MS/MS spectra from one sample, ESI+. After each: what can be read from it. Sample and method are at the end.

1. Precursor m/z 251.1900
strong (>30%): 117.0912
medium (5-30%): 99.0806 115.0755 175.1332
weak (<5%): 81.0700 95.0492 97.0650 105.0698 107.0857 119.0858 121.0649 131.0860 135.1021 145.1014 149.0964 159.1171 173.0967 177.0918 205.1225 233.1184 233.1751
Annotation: Formula: undetermined. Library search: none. RT = 278 s

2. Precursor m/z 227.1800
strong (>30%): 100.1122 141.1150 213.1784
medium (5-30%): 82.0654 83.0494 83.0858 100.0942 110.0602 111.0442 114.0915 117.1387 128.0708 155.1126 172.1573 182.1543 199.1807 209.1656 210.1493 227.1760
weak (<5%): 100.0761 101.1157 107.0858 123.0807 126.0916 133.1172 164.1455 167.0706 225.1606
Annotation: Small ions: 83.0858 C6H11+. Formula: undetermined. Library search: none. RT = 279 s

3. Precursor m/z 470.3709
strong (>30%): 453.3443 [C24H45N4O4+ (loss of NH3)]
medium (5-30%): 100.1122 [C6H14N+] 209.1653 [C12H21N2O+] 210.1492 [C12H20NO2+] 226.1918 [C12H24N3O+] 336.2282 417.1542 435.1718 435.3337 [C24H43N4O3+ (loss of H2O + NH3)]
weak (<5%): 182.1541 [C11H20NO+] 325.1453 326.2802 329.1390 353.1387 371.1499 389.1230 389.1636 399.1429 407.1783 435.1226 453.1869
Annotation: [M+NH4]+ of C24H44N4O4; best candidate, uncertain: O=C1CCCCC(=O)NCCCCCCNC(=O)CCCCC(=O)NCCCCCCN1. Likely class: Lactams. Confidence 0.65. RT = 280 s.
Structure candidates for C24H44N4O4 [M+NH4]+, most likely first: O=C1CCCCC(=O)NCCCCCCNC(=O)CCCCC(=O)NCCCCCCN1: 0.65; none of these: 0.35

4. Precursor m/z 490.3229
strong (>30%): 89.0599 [C4H9O2+] 103.0755 [C5H11O2+ from *CCOCCOC] 133.0862 [C6H13O3+] 147.1017 [C7H15O3+ from *CCOCCOCCOC]
medium (5-30%): 87.0442 [C4H7O2+] 95.0496 [C6H7O+] 107.0493 [C7H7O+] 109.0648 [C7H9O+] 119.0856 [C9H11+] 121.0649 [C8H9O+] 123.0804 [C8H11O+] 135.0808 [C9H11O+] 137.0599 [C8H9O2+] 139.0751 [C8H11O2+] 153.0548 [C8H9O3+] 155.0706 [C8H11O3+] 167.0700 [C9H11O3+] 173.0958 [C12H13O+] 177.0919 [C11H13O2+] 177.1124 [C8H17O4+] 261.1123 [C15H17O4+] 345.1343 363.1445 377.1221 409.1481 419.1329 447.3477 473.2964 [C21H45O11+ (loss of NH3)]
Annotation: Likely COCCOCCOCCOCCOCCOCCOCCOCCOCCOCCO (C21H44O11, [M+NH4]+). Likely class: Organooxygen compounds. Confidence 0.70. RT = 281 s.
Structure candidates for C21H44O11 [M+NH4]+, most likely first: COCCOCCOCCOCCOCCOCCOCCOCCOCCOCCO: 0.70; none of these: 0.30

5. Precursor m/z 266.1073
strong (>30%): 182.0499 [C6H8N5S+ from *Nc1nc(SC)nc2nc[nH]c12] 266.1073 [C11H16N5OS+ precursor]
medium (5-30%): 231.0705 [C11H11N4S+ (loss of H2O + NH3)] 248.0967 [C11H14N5S+ (loss of H2O)]
weak (<5%): 134.0461
Annotation: Likely CSc1nc(NCC=C(C)CO)c2[nH]cnc2n1 (C11H15N5OS, [M+H]+). Likely class: Imidazopyrimidines. Confidence 0.80. RT = 282 s.
Structure candidates for C11H15N5OS [M+H]+, most likely first: CSc1nc(NCC=C(C)CO)c2[nH]cnc2n1: 0.80; none of these: 0.20

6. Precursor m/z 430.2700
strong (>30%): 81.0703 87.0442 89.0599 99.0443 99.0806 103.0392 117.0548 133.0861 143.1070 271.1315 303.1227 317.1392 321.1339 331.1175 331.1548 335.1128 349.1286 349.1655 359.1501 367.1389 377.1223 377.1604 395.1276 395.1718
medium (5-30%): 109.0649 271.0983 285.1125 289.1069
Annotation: Small ions: 143.1070 C8H15O2+, 133.0861 C6H13O3+, 117.0548 C5H9O3+, 109.0649 C7H9O+, 103.0392 C4H7O3+, 99.0806 C6H11O+, 99.0443 C5H7O2+, 89.0599 C4H9O2+, 87.0442 C4H7O2+, 81.0703 C6H9+. Formula: undetermined. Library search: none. RT = 283 s

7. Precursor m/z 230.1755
strong (>30%): 112.1122 [C7H14N+ (loss of C5H10O3)] 130.1228 [C7H16NO+ from *N1CCCCC1CCO] 174.1128 [C8H16NO3+ from *OC(=O)N1CCCCC1CCO] 230.1754 [C12H24NO3+ precursor]
weak (<5%): 84.0810
Annotation: Likely Icaridin, CCC(C)OC(=O)N1CCCCC1CCO (C12H23NO3, [M+H]+). Likely class: Piperidines. Confidence 0.81. RT = 283 s.
Structure candidates for C12H23NO3 [M+H]+, most likely first: Icaridin, CCC(C)OC(=O)N1CCCCC1CCO: 0.81; none of these: 0.19

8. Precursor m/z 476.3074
strong (>30%): 87.0443 [C4H7O2+]
medium (5-30%): 89.0599 [C4H9O2+ from *CCOCCO] 95.0493 [C6H7O+] 113.0599 [C6H9O2+] 131.0705 [C6H11O3+] 133.0861 [C6H13O3+ from *CCOCCOCCO] 175.0970 [C8H15O4+] 219.1227 [C10H19O5+]
weak (<5%): 117.0912 157.0862 177.1126 [C8H17O4+ from *CCOCCOCCOCCO] 201.1122 395.2273 447.3477
Annotation: Likely decaethylene glycol, OCCOCCOCCOCCOCCOCCOCCOCCOCCOCCO (C20H42O11, [M+NH4]+). Likely class: Organooxygen compounds. Confidence 0.73. RT = 285 s.
Structure candidates for C20H42O11 [M+NH4]+, most likely first: decaethylene glycol, OCCOCCOCCOCCOCCOCCOCCOCCOCCOCCO: 0.73; COC(COCCOCCOCCOCCOCCOCCOCCOCCO)OC: 0.03; none of these: 0.24

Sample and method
Source given for the study: environmental samples
Mass spectrometer: Q Exactive
Extract: solid-phase extraction (PPL)
Setting: coral reef, Moorea
Material: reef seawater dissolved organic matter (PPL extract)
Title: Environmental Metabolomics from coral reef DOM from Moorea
